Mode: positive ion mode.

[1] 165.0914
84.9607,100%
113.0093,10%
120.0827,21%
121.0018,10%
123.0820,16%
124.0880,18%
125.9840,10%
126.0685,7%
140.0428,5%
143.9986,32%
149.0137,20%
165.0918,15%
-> Neutral losses: C2H2O to 123.0820. It comes off at 4.0 min.

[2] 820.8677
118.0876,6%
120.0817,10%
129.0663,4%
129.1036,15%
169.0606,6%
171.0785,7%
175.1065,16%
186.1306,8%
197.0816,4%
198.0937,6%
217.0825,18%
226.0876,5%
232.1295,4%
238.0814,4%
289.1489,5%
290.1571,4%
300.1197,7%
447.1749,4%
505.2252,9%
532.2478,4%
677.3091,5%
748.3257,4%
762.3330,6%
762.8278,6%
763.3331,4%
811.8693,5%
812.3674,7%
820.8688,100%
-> Not annotated. It comes off at 4.1 min.

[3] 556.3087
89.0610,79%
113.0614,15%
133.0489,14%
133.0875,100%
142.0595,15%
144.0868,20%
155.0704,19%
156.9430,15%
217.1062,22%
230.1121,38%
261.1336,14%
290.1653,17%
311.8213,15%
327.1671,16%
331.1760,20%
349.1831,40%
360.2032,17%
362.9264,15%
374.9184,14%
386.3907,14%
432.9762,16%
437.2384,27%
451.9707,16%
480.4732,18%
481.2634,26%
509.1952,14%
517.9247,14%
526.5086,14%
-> Not annotated. It comes off at 4.8 min.

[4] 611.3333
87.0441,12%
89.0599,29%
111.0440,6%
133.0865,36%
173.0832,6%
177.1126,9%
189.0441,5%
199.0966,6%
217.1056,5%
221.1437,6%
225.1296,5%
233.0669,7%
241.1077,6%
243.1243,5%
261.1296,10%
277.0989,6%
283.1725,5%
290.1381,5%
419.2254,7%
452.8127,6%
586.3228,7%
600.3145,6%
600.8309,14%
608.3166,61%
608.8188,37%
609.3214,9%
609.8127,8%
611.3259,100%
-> Unknown. It comes off at 4.9 min.

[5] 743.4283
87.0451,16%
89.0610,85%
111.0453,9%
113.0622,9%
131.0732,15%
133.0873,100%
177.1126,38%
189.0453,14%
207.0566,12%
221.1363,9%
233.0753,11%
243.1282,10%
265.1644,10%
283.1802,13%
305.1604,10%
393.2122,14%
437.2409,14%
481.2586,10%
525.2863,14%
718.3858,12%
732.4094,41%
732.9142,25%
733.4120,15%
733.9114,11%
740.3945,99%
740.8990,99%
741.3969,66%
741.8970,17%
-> Unknown. It comes off at 5.2 min.

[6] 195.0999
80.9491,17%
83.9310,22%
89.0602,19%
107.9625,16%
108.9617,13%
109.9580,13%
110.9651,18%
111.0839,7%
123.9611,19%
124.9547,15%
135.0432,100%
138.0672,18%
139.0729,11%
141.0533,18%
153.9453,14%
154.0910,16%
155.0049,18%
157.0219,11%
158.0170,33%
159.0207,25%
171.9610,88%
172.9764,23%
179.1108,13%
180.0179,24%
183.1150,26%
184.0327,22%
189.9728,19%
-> Unknown. It comes off at 6.3 min.

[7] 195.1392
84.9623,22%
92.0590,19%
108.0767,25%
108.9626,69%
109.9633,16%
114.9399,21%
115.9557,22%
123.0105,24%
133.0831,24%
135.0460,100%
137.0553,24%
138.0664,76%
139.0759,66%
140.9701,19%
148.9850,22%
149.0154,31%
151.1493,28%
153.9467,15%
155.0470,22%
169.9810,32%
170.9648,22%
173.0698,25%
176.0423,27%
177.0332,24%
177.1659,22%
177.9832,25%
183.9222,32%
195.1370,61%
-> Ion formula probably C12H19O2+. Possibly formed in the source. Much of the strong signal is not assigned to this ion. It comes off at 6.4 min.

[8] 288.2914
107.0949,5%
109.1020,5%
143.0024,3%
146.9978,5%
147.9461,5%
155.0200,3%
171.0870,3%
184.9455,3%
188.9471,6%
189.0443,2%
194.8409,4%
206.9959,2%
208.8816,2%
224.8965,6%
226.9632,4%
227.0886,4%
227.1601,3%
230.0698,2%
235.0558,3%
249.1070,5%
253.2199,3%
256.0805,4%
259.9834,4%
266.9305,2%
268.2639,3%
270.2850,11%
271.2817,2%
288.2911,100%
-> Ion formula probably C17H38NO2+. This scan alone may not settle the call. It comes off at 7.2 min.

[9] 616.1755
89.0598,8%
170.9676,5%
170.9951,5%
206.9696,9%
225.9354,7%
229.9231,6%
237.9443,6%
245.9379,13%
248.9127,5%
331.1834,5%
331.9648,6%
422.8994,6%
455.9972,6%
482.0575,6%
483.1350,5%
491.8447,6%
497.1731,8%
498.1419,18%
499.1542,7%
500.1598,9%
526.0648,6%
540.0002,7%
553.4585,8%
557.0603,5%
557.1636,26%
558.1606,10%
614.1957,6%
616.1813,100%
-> No confident match or formula. It comes off at 7.3 min.

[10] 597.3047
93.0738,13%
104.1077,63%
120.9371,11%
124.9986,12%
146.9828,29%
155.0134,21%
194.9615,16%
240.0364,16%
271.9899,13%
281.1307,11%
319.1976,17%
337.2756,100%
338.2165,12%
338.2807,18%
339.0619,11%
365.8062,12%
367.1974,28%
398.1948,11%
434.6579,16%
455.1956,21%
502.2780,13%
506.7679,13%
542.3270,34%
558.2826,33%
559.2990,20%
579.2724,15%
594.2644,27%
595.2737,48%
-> Ion formula C27H50O12P+; adduct and structure open. This scan alone may not settle the call. It comes off at 8.0 min.

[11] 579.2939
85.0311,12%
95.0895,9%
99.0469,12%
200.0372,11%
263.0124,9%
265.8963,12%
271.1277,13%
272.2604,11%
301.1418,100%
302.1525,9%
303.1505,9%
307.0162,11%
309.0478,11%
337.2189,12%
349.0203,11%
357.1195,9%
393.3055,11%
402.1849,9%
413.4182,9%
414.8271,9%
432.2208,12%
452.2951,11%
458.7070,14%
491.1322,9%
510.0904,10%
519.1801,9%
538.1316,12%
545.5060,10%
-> Ion formula probably C32H44NaO8+. Much of the strong signal is not assigned to this ion. It comes off at 8.9 min.

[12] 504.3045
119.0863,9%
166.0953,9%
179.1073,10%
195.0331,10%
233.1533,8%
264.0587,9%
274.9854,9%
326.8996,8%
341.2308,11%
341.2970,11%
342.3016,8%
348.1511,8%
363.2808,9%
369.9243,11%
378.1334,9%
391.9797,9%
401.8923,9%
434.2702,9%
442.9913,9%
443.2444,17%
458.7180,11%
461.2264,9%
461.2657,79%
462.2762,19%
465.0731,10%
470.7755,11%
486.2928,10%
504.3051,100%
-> Ranked ion formulas (unconfirmed): C23H48NNaO7P+, score 0.18; C25H43N3NaO6+, score 0.10. It comes off at 9.1 min.

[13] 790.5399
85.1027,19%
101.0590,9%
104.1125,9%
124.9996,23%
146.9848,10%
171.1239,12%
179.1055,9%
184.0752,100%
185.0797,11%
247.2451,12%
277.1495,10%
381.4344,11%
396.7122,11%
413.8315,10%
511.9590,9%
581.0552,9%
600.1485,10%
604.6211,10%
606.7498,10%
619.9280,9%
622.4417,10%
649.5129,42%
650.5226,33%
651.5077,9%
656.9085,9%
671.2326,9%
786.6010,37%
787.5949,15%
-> Ion formula probably C45H77NO8P+. Class: Glycerophospholipids. (p = 0.74). It comes off at 9.1 min.
Annotated peaks: 247.2451 C18H31+; 184.0752 C5H15NO4P+; 146.9848 C4H4O4P+; 85.1027 C6H13+

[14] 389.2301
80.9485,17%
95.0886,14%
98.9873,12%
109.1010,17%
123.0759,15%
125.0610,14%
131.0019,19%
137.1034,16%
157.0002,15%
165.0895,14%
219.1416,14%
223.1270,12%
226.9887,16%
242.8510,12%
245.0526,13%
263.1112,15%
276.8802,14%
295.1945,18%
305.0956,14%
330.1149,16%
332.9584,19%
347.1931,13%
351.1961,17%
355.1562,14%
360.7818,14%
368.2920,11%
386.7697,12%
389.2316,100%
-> No annotation. It comes off at 9.5 min.

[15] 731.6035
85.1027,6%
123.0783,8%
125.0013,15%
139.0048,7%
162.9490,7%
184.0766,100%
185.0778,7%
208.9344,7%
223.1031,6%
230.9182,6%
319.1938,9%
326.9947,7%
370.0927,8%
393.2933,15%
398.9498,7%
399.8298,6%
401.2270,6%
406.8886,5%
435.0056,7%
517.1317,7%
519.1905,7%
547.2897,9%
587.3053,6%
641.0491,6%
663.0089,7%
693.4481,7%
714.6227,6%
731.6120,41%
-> Ion formula probably C41H84N2O6P+. (p = 0.56). It comes off at 9.6 min.
Annotated peaks: 731.6120 precursor; 184.0766 C12H10NO+; 125.0013 C2H6O4P+; 123.0783 C3H11N2O3+; 85.1027 C6H13+

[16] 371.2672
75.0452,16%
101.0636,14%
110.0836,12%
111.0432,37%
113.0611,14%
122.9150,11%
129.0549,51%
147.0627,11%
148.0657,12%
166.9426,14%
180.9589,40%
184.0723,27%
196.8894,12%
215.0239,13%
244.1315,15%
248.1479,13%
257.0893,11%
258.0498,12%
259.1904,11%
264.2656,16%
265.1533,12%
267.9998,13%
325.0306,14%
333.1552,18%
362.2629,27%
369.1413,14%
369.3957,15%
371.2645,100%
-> Not annotated. It comes off at 9.9 min.

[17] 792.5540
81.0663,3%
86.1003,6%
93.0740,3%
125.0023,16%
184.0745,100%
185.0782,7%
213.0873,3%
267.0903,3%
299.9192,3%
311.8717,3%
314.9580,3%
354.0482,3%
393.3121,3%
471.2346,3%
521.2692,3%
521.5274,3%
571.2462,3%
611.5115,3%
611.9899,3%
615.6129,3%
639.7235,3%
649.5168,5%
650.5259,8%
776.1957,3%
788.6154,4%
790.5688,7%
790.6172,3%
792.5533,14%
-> Ion formula probably C45H79NO8P+. Class: Glycerophospholipids. (p = 0.77). It comes off at 10.1 min.
Annotated peaks: 792.5533 precursor; 184.0745 C5H15NO4P+

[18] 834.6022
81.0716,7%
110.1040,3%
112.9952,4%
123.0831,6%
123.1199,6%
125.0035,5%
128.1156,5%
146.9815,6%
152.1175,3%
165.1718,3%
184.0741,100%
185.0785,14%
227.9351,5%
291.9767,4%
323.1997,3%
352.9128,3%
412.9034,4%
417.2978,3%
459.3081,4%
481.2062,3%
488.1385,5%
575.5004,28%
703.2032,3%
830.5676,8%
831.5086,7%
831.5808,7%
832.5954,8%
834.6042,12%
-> Likely the lipid PC 40:6 (C48H84NO8P, [M+H]+). (p = 0.90). It comes off at 10.1 min.
Annotated peaks: 834.6042 precursor; 184.0741 C5H15NO4P+

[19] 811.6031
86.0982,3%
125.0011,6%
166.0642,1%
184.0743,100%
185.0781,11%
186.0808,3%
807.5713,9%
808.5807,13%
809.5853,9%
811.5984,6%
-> Likely the lipid PC 38:4 (C46H84NO8P, [M+H]+). What was isolated is the M+1 isotope of that ion. (p = 0.89). It comes off at 10.4 min.

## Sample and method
Organism or sample type: Mus musculus
Mass spectrometer: maXis 4G
Extract: methanol
Material: portal vein blood plasma
Dose: 10x dilution
Setting: specific-pathogen-free
Study: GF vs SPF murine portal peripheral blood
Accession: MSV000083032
